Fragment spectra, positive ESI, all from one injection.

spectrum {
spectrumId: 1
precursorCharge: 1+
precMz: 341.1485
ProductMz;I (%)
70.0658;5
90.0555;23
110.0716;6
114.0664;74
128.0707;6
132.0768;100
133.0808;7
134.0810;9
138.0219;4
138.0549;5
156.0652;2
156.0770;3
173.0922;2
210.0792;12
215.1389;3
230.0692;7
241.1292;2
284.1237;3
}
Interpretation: By mass alone: 138.0549 C7H8NO2+, 134.0810 C5H12NO3+, 128.0707 C6H10NO2+, 114.0664 C4H8N3O+, 110.0716 C5H8N3+, 90.0555 C3H8NO2+, 70.0658 C4H8N+. RT = 74 s

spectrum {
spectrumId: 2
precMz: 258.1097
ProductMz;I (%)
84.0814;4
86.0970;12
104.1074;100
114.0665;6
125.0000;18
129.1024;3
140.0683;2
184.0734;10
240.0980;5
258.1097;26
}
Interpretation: Ranked ion formulas (unconfirmed): C8H21NO6P+ 0.74; C13H17NNaO3+ 0.16; C10H21KNO4+ 0.09. If C8H21NO6P+: assigned ions: 184.0734 C5H15NO4P+, 125.0000 C2H6O4P+, 104.1074 C5H14NO+, 86.0970 C5H12N+. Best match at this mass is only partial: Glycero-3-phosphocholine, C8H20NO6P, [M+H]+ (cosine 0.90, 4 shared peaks). RT = 70 s

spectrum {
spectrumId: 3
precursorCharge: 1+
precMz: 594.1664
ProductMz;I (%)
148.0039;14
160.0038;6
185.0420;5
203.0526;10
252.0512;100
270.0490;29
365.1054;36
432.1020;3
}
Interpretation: Ranked ion formulas (unconfirmed): C20H34N3NaO14P+ 0.09. RT = 73 s

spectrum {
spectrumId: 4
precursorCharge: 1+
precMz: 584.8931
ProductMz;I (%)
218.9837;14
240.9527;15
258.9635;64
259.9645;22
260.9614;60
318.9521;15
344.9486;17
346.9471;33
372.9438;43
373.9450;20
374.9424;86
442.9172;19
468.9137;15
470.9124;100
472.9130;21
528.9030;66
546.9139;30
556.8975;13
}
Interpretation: Reads as inorganic or metal-containing ion. RT = 58 s

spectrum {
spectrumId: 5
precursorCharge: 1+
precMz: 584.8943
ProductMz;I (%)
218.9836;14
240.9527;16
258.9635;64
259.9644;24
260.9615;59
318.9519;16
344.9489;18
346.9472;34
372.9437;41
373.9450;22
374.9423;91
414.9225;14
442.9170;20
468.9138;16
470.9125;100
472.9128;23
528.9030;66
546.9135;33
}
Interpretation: Reads as inorganic or metal-containing ion. RT = 56 s

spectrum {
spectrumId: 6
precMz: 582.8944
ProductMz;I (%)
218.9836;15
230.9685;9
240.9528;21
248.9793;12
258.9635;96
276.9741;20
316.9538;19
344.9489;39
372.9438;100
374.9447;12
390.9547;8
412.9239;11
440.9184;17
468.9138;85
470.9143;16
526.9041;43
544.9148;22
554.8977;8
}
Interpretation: Reads as inorganic or metal-containing ion. RT = 60 s

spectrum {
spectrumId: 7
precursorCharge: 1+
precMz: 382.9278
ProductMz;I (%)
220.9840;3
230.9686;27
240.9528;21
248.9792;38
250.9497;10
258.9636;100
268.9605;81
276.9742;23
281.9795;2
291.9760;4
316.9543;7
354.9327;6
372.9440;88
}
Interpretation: Reads as inorganic or metal-containing ion. RT = 62 s

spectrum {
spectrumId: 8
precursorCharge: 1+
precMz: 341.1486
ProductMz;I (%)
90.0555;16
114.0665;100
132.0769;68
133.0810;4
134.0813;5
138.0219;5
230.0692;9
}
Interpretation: By mass alone: 134.0813 C5H12NO3+, 114.0665 C4H8N3O+, 90.0555 C3H8NO2+. RT = 72 s

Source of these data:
MS platform: Q Exactive
Sample metadata: extract: methanol; run type: medium control; medium: SY
Data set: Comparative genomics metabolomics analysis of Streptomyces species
